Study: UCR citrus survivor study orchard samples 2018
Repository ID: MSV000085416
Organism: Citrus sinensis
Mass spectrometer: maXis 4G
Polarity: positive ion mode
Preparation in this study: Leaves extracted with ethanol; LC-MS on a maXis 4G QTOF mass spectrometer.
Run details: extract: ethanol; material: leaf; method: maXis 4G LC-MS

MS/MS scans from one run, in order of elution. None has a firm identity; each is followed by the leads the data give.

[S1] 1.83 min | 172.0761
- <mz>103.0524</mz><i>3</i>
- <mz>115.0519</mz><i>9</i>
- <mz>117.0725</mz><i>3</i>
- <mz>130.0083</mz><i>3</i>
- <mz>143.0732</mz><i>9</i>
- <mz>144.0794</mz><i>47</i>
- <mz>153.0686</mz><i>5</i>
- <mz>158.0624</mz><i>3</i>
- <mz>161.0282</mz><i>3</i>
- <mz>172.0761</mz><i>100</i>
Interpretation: Composition C11H10NO+; not identified further. This scan alone may not settle the call.

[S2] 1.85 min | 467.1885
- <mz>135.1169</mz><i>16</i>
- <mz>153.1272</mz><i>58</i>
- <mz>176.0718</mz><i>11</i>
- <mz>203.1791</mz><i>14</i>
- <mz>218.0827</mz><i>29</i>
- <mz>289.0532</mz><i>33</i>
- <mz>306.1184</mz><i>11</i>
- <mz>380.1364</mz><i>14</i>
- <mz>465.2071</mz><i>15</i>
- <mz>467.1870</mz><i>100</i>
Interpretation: Fragments with one fitting formula: 135.1169 C10H15+.

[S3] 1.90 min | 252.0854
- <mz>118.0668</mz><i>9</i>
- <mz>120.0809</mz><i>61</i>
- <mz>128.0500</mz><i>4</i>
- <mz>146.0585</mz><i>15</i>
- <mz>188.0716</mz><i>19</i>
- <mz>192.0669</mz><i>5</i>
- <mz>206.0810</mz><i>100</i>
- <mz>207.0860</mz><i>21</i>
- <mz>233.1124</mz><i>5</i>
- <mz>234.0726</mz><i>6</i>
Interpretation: Tentatively n-carboxyacetyl-d-phenylalanine, O=C(O)CC(=O)NC(Cc1ccccc1)C(=O)O (C12H13NO5, [M+H]+). This scan alone may not settle the call. Estimated probability 0.57.
Peak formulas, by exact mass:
- 120.0809 = C8H10N+
- 128.0500 = C9H6N+
- 188.0716 = C11H10NO2+
- 206.0810 = C11H12NO3+
Chance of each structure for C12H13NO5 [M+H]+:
- 0.57 n-carboxyacetyl-d-phenylalanine, O=C(O)CC(=O)NC(Cc1ccccc1)C(=O)O
- 0.43 not listed

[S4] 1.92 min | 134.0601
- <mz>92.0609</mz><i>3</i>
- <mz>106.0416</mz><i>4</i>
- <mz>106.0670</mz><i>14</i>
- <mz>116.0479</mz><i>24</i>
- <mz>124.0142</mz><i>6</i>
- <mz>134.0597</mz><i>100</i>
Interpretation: Composition C8H8NO+; not identified further. This scan alone may not settle the call.

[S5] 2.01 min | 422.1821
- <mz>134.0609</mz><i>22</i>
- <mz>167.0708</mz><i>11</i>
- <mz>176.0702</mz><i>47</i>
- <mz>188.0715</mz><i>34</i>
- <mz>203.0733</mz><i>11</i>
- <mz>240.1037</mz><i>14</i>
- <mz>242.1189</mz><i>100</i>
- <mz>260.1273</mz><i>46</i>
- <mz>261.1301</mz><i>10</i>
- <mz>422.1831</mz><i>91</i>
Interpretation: Best ion formula, uncertain: C21H28NO8+. Estimated probability 0.60.
Peak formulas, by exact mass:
- 134.0609 = C8H8NO+
- 167.0708 = C9H11O3+
- 176.0702 = C10H10NO2+
- 188.0715 = C11H10NO2+
- 203.0733 = C15H9N+•
- 242.1189 = C15H16NO2+
- 260.1273 = C15H18NO3+
- 422.1831 = C21H28NO8+ precursor

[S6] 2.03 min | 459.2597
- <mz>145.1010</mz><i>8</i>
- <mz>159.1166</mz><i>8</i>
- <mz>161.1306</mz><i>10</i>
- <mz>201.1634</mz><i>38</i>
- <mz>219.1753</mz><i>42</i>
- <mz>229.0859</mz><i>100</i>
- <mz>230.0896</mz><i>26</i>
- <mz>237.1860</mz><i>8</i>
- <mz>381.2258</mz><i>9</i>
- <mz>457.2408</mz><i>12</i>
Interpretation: Ion C23H39O9+, likely [M+H]+ of C23H38O9; structure open. Estimated probability 0.79.
Peak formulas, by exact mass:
- 145.1010 = C11H13+
- 159.1166 = C12H15+
- 201.1634 = C15H21+
- 219.1753 = C15H23O+
- 229.0859 = C14H13O3+
- 237.1860 = C15H25O2+
- 381.2258 = C21H33O6+

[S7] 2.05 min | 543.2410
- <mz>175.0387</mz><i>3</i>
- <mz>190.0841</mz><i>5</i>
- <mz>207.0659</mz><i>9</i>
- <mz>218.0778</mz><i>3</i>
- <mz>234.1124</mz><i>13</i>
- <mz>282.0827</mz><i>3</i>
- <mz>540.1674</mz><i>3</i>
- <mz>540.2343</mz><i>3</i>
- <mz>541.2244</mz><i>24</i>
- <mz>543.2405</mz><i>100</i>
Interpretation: Composition C24H40NaO12+; not identified further. Another ion of the same compound would help confirm this.

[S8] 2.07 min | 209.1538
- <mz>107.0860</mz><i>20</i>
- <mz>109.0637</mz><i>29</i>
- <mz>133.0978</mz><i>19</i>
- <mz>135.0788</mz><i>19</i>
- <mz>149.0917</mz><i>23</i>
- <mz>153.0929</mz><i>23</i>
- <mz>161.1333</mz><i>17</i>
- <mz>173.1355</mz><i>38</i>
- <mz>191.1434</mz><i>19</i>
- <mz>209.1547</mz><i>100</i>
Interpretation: Composition C13H21O2+; not identified further.

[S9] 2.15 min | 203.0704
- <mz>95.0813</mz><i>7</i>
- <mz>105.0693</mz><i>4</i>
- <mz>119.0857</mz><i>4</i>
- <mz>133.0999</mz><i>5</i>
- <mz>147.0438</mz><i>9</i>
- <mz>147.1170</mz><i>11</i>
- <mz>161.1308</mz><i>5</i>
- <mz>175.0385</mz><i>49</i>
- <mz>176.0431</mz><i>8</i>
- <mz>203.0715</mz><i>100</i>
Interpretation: Ion C12H11O3+, likely [M+H]+ of C12H10O3; structure open. Estimated probability 0.82.
Peak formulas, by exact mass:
- 105.0693 = C8H9+
- 119.0857 = C9H11+
- 147.0438 = C9H7O2+
- 175.0385 = C10H7O3+
- 203.0715 = C12H11O3+ precursor
Chance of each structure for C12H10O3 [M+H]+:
- 0.10 7-hydroxy-8-prop-2-enylchromen-2-one, C=CCc1c(O)ccc2ccc(=O)oc12
- 0.07 7-hydroxy-6-prop-2-enylchromen-2-one, C=CCc1cc2ccc(=O)oc2cc1O
- 0.03 7-hydroxy-3-prop-2-enylchromen-2-one, C=CCc1cc2ccc(O)cc2oc1=O
- 0.80 not listed

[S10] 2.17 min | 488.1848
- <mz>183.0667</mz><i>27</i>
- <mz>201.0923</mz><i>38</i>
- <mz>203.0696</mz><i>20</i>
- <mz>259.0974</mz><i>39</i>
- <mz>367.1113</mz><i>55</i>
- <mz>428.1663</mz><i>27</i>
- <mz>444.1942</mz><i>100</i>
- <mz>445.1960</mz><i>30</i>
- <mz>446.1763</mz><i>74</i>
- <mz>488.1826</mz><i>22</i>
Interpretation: Tentative formulas, best first: C24H30N3O6S+ (score 0.09, explains 87%). Precursor loses CO2 to 444.1942.

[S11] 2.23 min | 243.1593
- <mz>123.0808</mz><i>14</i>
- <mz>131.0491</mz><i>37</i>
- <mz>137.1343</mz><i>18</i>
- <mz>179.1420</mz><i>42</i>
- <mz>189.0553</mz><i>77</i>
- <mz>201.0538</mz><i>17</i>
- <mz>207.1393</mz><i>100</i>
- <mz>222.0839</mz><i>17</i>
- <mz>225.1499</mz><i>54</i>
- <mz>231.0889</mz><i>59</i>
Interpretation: Composition C13H23O4+; not identified further. Another ion of the same compound would help confirm this.

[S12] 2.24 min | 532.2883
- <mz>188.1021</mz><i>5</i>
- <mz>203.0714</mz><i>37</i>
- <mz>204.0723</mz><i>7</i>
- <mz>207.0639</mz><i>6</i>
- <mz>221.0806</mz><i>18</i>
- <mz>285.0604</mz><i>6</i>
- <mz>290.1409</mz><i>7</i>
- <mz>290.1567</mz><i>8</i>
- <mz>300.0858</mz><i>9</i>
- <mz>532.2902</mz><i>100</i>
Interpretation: Unassigned.

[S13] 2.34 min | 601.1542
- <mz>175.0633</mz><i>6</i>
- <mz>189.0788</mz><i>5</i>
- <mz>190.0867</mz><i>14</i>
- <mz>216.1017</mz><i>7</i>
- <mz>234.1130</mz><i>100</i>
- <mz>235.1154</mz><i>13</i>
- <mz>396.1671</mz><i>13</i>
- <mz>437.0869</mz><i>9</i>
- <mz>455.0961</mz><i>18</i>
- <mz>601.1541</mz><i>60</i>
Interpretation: Ion C27H30NaO14+, likely [M+Na]+ of C27H30O14; structure open. Much of the strong signal is not assigned to this ion.

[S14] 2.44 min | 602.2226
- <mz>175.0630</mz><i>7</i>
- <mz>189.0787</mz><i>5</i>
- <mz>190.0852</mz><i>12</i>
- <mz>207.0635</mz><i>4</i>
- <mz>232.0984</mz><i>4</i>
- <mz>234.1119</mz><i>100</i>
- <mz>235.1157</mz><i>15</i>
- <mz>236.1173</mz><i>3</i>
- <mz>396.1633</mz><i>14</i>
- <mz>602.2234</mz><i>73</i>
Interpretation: Best ion formula, uncertain: C30H36NO12+. Estimated probability 0.65.
Peak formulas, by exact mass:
- 190.0852 = C11H12NO2+
- 234.1119 = C13H16NO3+
- 396.1633 = C19H26NO8+
- 602.2234 = C30H36NO12+ precursor

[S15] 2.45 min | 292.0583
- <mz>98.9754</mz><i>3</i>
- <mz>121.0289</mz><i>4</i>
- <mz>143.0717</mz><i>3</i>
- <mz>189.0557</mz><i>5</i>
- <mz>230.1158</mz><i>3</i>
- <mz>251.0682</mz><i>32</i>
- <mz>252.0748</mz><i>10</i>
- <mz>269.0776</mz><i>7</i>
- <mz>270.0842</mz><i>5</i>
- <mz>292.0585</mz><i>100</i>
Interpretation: Best ion formula, uncertain: C15H11NNaO4+. Another ion of the same compound would help confirm this.
